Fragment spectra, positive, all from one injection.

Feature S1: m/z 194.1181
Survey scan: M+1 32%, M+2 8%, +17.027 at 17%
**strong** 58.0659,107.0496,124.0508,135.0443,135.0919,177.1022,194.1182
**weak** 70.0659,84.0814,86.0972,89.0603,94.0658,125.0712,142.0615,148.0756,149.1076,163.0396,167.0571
Precursor loses C3H9N to 135.0443. Fragments with one fitting formula: 149.1076 C9H13N2+, 135.0919 C8H11N2+, 124.0508 C5H6N3O+, 107.0496 C7H7O+, 89.0603 C4H9O2+, 86.0972 C5H12N+, 84.0814 C5H10N+, 70.0659 C4H8N+, 58.0659 C3H8N+. RT = 1.7 min Collision energy 40.

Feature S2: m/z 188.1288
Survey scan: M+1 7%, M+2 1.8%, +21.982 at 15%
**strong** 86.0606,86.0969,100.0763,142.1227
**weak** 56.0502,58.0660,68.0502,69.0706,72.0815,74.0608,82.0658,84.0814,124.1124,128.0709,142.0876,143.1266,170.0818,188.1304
[M+H]+ of C9H17NO3; probably 4-methyl-2-(2-oxopropylamino)pentanoic acid, CC(=O)CNC(CC(C)C)C(=O)O or a near isomer. Likely class: Carboxylic acids and derivatives. Estimated probability 0.74. RT = 1.8 min Collision energy 40.
Possible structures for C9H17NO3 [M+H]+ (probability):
- 4-methyl-2-(2-oxopropylamino)pentanoic acid, CC(=O)CNC(CC(C)C)C(=O)O 0.74
- CC(C)CC(NC(C)C=O)C(=O)O 0.06
- something else 0.20
Peak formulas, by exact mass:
- 188.1304 = C9H18NO3+ precursor
- 142.1227 = C8H16NO+ loss of CH2O2
- 100.0763 = C5H10NO+ loss of C4H8O2
- 86.0969 = C5H12N+ loss of C4H6O3
- 86.0606 = C4H8NO+ loss of C5H10O2
- 84.0814 = C5H10N+ loss of C4H8O3
- 82.0658 = C5H8N+ loss of C4H10O3
- 74.0608 = C3H8NO+ loss of C6H10O2
- 69.0706 = C5H9+ loss of C4H9NO3

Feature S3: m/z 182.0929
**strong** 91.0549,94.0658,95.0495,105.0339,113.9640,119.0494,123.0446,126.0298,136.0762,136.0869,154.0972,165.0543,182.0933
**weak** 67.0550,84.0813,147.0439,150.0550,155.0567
Tentative composition C8H12N3O2+. Estimated probability 0.82. The spectrum may be mixed. RT = 1.8 min Collision energy 40.
Peak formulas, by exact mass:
- 182.0933 = C8H12N3O2+ precursor
- 154.0972 = C7H12N3O+ loss of CO
- 136.0869 = C7H10N3+ loss of CH2O2
- 126.0298 = C4H4N3O2+ loss of C4H8
- 123.0446 = C7H7O2+ loss of CH5N3
- 105.0339 = C7H5O+ loss of CH7N3O
- 95.0495 = C6H7O+ loss of C2H5N3O
- 94.0658 = C6H8N+ loss of C2H4N2O2
- 91.0549 = C7H7+ loss of CH5N3O2
- 84.0813 = C5H10N+ loss of C3H2N2O2
- 67.0550 = C5H7+ loss of C3H5N3O2

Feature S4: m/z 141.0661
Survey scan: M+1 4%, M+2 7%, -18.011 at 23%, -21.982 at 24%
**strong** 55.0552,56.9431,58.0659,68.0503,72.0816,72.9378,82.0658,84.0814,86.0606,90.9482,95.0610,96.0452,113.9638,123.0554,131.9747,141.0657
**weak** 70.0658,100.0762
Ion C6H9N2O2+, likely [M+H]+ of C6H8N2O2; structure open. RT = 1.8 min Collision energy 40.

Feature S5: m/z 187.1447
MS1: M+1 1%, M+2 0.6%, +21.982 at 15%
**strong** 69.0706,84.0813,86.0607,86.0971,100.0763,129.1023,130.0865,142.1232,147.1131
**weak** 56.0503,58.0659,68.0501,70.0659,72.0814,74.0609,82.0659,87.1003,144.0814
Tentative composition C9H19N2O2+. Estimated probability 0.78. RT = 1.8 min Collision energy 40.
Peak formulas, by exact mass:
- 147.1131 = C6H15N2O2+ loss of C3H4
- 142.1232 = C8H16NO+ loss of CH3NO
- 130.0865 = C6H12NO2+ loss of C3H7N
- 129.1023 = C6H13N2O+ loss of C3H6O
- 100.0763 = C5H10NO+ loss of C4H9NO
- 86.0971 = C5H12N+ loss of C4H7NO2
- 86.0607 = C4H8NO+ loss of C5H11NO
- 84.0813 = C5H10N+ loss of C4H9NO2
- 82.0659 = C5H8N+ loss of C4H11NO2
- 70.0659 = C4H8N+ loss of C5H11NO2
- 69.0706 = C5H9+ loss of C4H10N2O2
- 58.0659 = C3H8N+ loss of C6H11NO2

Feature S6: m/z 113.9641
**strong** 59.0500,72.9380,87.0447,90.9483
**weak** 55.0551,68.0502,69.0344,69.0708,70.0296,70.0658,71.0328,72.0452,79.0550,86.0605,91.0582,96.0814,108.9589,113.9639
Probably not a sample metabolite as such: iron adduct ion, FeC2H4NO+. A better scan would help confirm this. Estimated probability 0.95. The spectrum may be mixed. RT = 1.8 min Collision energy 40.

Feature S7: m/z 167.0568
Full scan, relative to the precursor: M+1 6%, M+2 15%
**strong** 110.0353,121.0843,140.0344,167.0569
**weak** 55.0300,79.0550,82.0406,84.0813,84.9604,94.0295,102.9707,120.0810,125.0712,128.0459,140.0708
[M+H]+ of C6H6N4O2, probably 1-Methylxanthine, Cn1c(=O)[nH]c2nc[nH]c2c1=O. Estimated probability 0.70. RT = 1.8 min Collision energy 40.
Possible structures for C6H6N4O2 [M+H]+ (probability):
- 1-Methylxanthine, Cn1c(=O)[nH]c2nc[nH]c2c1=O 0.70
- 3-imino-5-methylpyrrolo[3,4-c]pyrazole-4,6-diol, Cn1c(O)c2c(c1O)C(=N)N=N2 0.06
- something else 0.24
Peak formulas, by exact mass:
- 167.0569 = C6H7N4O2+ precursor
- 128.0459 = C4H6N3O2+ loss of C2HN
- 110.0353 = C4H4N3O+ loss of C2H3NO
- 82.0406 = C3H4N3+ loss of C3H3NO2

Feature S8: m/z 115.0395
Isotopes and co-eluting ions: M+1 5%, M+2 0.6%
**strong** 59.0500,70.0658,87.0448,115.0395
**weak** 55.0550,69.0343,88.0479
Precursor loses CO to 87.0448. Fragments with one fitting formula: 87.0448 C4H7O2+, 59.0500 C3H7O+. RT = 1.8 min Collision energy 40.

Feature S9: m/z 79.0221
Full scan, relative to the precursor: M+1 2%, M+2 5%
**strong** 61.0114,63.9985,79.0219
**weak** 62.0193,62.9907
Tentative composition C2H7OS+. Estimated probability 0.90. RT = 1.8 min Collision energy 40.
Possible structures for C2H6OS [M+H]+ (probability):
- Dimethyl sulfoxide, C[S+](C)[O-] 0.27
- 2-Mercaptoethanol, OCCS 0.04
- something else 0.69
Peak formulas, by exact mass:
- 79.0219 = C2H7OS+ precursor
- 61.0114 = C2H5S+ loss of H2O

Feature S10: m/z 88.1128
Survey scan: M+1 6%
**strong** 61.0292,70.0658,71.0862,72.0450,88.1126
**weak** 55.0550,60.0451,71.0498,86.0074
Tentative composition C5H14N+. Estimated probability 0.89. RT = 1.8 min Collision energy 40.
Peak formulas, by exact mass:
- 88.1126 = C5H14N+ precursor
- 71.0862 = C5H11+ loss of NH3

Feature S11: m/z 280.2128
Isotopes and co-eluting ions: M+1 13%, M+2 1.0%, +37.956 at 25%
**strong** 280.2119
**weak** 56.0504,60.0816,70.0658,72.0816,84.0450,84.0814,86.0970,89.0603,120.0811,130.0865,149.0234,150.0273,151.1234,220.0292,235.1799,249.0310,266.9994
Formula candidates: C13H30NO5+, score 0.61. Assuming C13H30NO5+: assigned ions: 130.0865 C6H12NO2+, 120.0811 C8H10N+, 89.0603 C4H9O2+, 86.0970 C5H12N+, 84.0814 C5H10N+, 84.0450 C4H6NO+, 72.0816 C4H10N+, 70.0658 C4H8N+, 60.0816 C3H10N+, 56.0504 C3H6N+. RT = 1.8 min Collision energy 40.

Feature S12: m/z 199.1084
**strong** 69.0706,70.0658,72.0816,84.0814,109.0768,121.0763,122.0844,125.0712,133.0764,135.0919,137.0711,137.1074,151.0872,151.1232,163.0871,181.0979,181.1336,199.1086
Ion C9H15N2O3+, likely [M+H]+ of C9H14N2O3; structure open. Estimated probability 0.82. The spectrum may be mixed. RT = 1.8 min Collision energy 40.
Possible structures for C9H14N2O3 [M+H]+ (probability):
- 2-Methyl-3-(2',3',4'-trihydroxybutyl)pyrazine, Cc1nccnc1CC(O)C(O)CO 0.33
- 4-(6-methylpyrazin-2-yl)butane-1,2,3-triol, Cc1cncc(CC(O)C(O)CO)n1 0.04
- something else 0.63
Peak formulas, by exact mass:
- 199.1086 = C9H15N2O3+ precursor
- 181.0979 = C9H13N2O2+ loss of H2O
- 163.0871 = C9H11N2O+ loss of 2 H2O
- 151.0872 = C8H11N2O+ loss of CH4O2
- 137.1074 = C8H13N2+ loss of CH2O3
- 137.0711 = C7H9N2O+ loss of C2H6O2
- 135.0919 = C8H11N2+ loss of CH2O2 + H2O
- 133.0764 = C8H9N2+ loss of CH6O3
- 125.0712 = C6H9N2O+ loss of C3H6O2
- 122.0844 = C7H10N2+•
- 121.0763 = C7H9N2+ loss of C2H6O3
- 109.0768 = C6H9N2+ loss of C3H6O3
- 84.0814 = C5H10N+ loss of C4H5NO3
- 72.0816 = C4H10N+ loss of C5H5NO3
- 70.0658 = C4H8N+ loss of C5H7NO3
- 69.0706 = C5H9+ loss of C4H6N2O3

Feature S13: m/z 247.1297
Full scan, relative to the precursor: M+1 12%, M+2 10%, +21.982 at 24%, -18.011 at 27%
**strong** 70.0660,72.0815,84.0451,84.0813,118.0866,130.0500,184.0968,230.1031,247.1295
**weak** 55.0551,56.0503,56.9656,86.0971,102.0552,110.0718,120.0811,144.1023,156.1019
[M+H]+ of C10H18N2O5; best candidate, uncertain: gamma-glutamylvaline, CC(C)C(NC(=O)CCC(N)C(=O)O)C(=O)O. Likely class: Carboxylic acids and derivatives. Estimated probability 0.70. RT = 1.9 min Collision energy 40.
Possible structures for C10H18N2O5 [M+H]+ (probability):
- gamma-glutamylvaline, CC(C)C(NC(=O)CCC(N)C(=O)O)C(=O)O 0.70
- 2-amino-5-[[(1S)-1-carboxybutyl]amino]-5-oxopentanoic acid, CCCC(NC(=O)CCC(N)C(=O)O)C(=O)O 0.04
- something else 0.26
Peak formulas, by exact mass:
- 247.1295 = C10H19N2O5+ precursor
- 230.1031 = C10H16NO5+ loss of NH3
- 184.0968 = C9H14NO3+ loss of CH5NO2
- 156.1019 = C8H14NO2+ loss of C2H5NO3
- 144.1023 = C7H14NO2+ loss of C3H5NO3
- 130.0500 = C5H8NO3+ loss of C5H11NO2
- 118.0866 = C5H12NO2+ loss of C5H7NO3
- 86.0971 = C5H12N+ loss of C5H7NO5
- 84.0813 = C5H10N+ loss of C5H9NO5
- 84.0451 = C4H6NO+ loss of C6H13NO4
- 72.0815 = C4H10N+ loss of C6H9NO5
- 70.0660 = C4H8N+ loss of C6H11NO5
- 56.0503 = C3H6N+ loss of C7H13NO5
- 55.0551 = C4H7+ loss of C6H12N2O5

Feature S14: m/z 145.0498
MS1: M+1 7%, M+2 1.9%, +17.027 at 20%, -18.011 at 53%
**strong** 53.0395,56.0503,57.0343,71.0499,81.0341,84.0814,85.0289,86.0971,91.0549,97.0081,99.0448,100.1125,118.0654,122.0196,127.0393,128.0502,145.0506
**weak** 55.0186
Precursor loses H2O to 127.0393, CH2O2 to 99.0448, CH2O2 + H2O to 81.0341, C2H2O3 to 71.0499. Fragments with one fitting formula: 99.0448 C5H7O2+, 91.0549 C7H7+, 85.0289 C4H5O2+, 81.0341 C5H5O+, 71.0499 C4H7O+, 57.0343 C3H5O+, 55.0186 C3H3O+, 53.0395 C4H5+. RT = 1.9 min Collision energy 40.

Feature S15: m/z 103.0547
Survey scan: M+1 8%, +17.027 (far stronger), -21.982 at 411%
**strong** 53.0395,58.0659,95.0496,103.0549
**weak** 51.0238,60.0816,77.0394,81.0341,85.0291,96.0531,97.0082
Composition C8H7+; not identified further. Possibly formed in the source. RT = 1.9 min Collision energy 40.

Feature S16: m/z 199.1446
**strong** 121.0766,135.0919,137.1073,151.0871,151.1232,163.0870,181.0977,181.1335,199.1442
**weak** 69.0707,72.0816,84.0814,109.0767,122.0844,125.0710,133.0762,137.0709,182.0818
Ion C10H19N2O2+, likely [M+H]+ of C10H18N2O2; structure open. A better scan would help confirm this. Estimated probability 0.80. The spectrum may be mixed. RT = 1.9 min Collision energy 40.
Peak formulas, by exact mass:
- 199.1442 = C10H19N2O2+ precursor
- 181.1335 = C10H17N2O+ loss of H2O
- 151.1232 = C9H15N2+ loss of CH4O2
- 151.0871 = C8H11N2O+ loss of C2H8O
- 137.1073 = C8H13N2+ loss of C2H6O2
- 137.0709 = C7H9N2O+ loss of C3H10O
- 135.0919 = C8H11N2+ loss of C2H8O2
- 133.0762 = C8H9N2+ loss of C2H10O2
- 125.0710 = C6H9N2O+ loss of C4H10O
- 122.0844 = C7H10N2+•
- 121.0766 = C7H9N2+ loss of C3H10O2
- 109.0767 = C6H9N2+ loss of C4H10O2
- 84.0814 = C5H10N+ loss of C5H9NO2
- 72.0816 = C4H10N+ loss of C6H9NO2
- 69.0707 = C5H9+ loss of C5H10N2O2

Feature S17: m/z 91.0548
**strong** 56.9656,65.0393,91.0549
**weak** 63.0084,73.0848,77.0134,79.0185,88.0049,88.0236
Composition C7H7+; not identified further. Possibly formed in the source. The spectrum may be mixed. RT = 1.9 min Collision energy 40.

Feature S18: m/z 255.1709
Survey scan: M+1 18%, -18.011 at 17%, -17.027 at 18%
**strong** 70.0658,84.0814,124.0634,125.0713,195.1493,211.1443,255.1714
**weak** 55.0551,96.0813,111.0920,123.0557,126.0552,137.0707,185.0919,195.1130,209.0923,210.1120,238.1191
Tentative composition C13H23N2O3+. This ion alone may not settle the call. Estimated probability 0.83. RT = 1.9 min Collision energy 40.
Peak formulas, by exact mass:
- 255.1714 = C13H23N2O3+ precursor
- 211.1443 = C11H19N2O2+ loss of C2H4O
- 195.1493 = C11H19N2O+ loss of C2H4O2
- 195.1130 = C10H15N2O2+ loss of C3H8O
- 185.0919 = C8H13N2O3+ loss of C5H10
- 137.0707 = C7H9N2O+ loss of C6H14O2
- 126.0552 = C6H8NO2+ loss of C7H15NO
- 125.0713 = C6H9N2O+ loss of C7H14O2
- 124.0634 = C6H8N2O+•
- 123.0557 = C6H7N2O+ loss of C7H16O2
- 111.0920 = C6H11N2+ loss of C7H12O3
- 96.0813 = C6H10N+ loss of C7H13NO3
- 84.0814 = C5H10N+ loss of C8H13NO3
- 70.0658 = C4H8N+ loss of C9H15NO3
- 55.0551 = C4H7+

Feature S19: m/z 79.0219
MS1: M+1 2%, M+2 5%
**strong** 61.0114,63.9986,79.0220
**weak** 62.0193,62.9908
Tentative composition C2H7OS+. Estimated probability 0.90. RT = 1.9 min Collision energy 40.
Possible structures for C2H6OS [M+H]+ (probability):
- Dimethyl sulfoxide, C[S+](C)[O-] 0.27
- 2-Mercaptoethanol, OCCS 0.04
- something else 0.69
Peak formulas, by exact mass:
- 79.0220 = C2H7OS+ precursor
- 61.0114 = C2H5S+ loss of H2O

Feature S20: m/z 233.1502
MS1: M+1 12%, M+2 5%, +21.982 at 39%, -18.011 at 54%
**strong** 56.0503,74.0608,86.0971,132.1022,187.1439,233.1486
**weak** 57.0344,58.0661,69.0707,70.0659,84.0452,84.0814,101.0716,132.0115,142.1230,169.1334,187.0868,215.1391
Ion C10H21N2O4+, likely [M+H]+ of C10H20N2O4; structure open. Likely class: Carboxylic acids and derivatives. Estimated probability 0.99. RT = 2.0 min Collision energy 40.
Possible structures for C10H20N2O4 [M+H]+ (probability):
- Threonylleucine, CC(C)CC(NC(=O)C(N)C(C)O)C(=O)O 0.30
- Thr-Ile, CCC(C)C(NC(=O)C(N)C(C)O)C(=O)O 0.10
- something else 0.60
Peak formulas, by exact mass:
- 233.1486 = C10H21N2O4+ precursor
- 215.1391 = C10H19N2O3+ loss of H2O
- 187.1439 = C9H19N2O2+ loss of CH2O2
- 132.1022 = C6H14NO2+ loss of C4H7NO2
- 86.0971 = C5H12N+ loss of C5H9NO4
- 74.0608 = C3H8NO+ loss of C7H13NO3
- 58.0661 = C3H8N+ loss of C7H13NO4
- 56.0503 = C3H6N+ loss of C7H15NO4

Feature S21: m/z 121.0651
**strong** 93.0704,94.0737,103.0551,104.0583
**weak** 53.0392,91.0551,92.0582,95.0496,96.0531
Composition C8H9O+; not identified further. The spectrum may be mixed. RT = 2.0 min Collision energy 40.

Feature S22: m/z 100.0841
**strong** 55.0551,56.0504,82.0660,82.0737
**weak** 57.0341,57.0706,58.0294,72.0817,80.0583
Tentative composition C6H11O+. The selected precursor is its M+1 isotope peak. The spectrum may be mixed. RT = 2.0 min Collision energy 40.

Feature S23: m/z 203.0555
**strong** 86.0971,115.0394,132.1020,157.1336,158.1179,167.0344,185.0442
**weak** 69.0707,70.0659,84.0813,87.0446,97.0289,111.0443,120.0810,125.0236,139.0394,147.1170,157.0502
Precursor loses 2 H2O to 167.0344. Fragments with one fitting formula: 139.0394 C7H7O3+, 115.0394 C5H7O3+, 87.0446 C4H7O2+, 69.0707 C5H9+. The spectrum may be mixed. RT = 2.0 min Collision energy 40.

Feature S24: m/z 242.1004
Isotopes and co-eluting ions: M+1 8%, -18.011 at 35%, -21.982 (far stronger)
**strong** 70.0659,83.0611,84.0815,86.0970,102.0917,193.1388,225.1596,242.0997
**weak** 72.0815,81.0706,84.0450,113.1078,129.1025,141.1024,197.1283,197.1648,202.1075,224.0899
Ion C9H17NNaO5+, likely [M+Na]+ of C9H17NO5; structure open. Estimated probability 0.85. RT = 2.0 min Collision energy 40.
Peak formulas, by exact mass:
- 242.0997 = C9H17NNaO5+ precursor
- 224.0899 = C9H15NNaO4+ loss of H2O
- 202.1075 = C9H16NO4+ loss of HNaO
- 102.0917 = C5H12NO+ loss of C4H5NaO4
- 86.0970 = C5H12N+ loss of C4H5NaO5
- 84.0815 = C5H10N+ loss of C4H7NaO5
- 84.0450 = C4H6NO+ loss of C5H11NaO4
- 81.0706 = C6H9+ loss of C3H8NNaO5
- 72.0815 = C4H10N+ loss of C5H7NaO5
- 70.0659 = C4H8N+ loss of C5H9NaO5

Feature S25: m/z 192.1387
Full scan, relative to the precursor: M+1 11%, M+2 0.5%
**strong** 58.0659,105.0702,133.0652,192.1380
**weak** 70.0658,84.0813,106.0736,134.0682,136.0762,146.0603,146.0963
Tentatively (4-acetylphenyl)methyl-trimethylazanium, CC(=O)c1ccc(C[N+](C)(C)C)cc1 or a related isomer (C12H18NO, [M]+). Estimated probability 0.52. RT = 2.0 min Collision energy 40.
Possible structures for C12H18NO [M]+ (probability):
- (4-acetylphenyl)methyl-trimethylazanium, CC(=O)c1ccc(C[N+](C)(C)C)cc1 0.43
- something else 0.57
Peak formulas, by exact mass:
- 192.1380 = C12H18NO+ precursor
- 133.0652 = C9H9O+ loss of C3H9N
- 105.0702 = C8H9+ loss of C4H9NO
- 84.0813 = C5H10N+ loss of C7H8O
- 70.0658 = C4H8N+ loss of C8H10O
- 58.0659 = C3H8N+ loss of C9H10O

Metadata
Source: Mus musculus
MS platform: ABI Sciex 5600 TripleTOF
Treatment: ovariectomy plus saline injection
Material: Feces
This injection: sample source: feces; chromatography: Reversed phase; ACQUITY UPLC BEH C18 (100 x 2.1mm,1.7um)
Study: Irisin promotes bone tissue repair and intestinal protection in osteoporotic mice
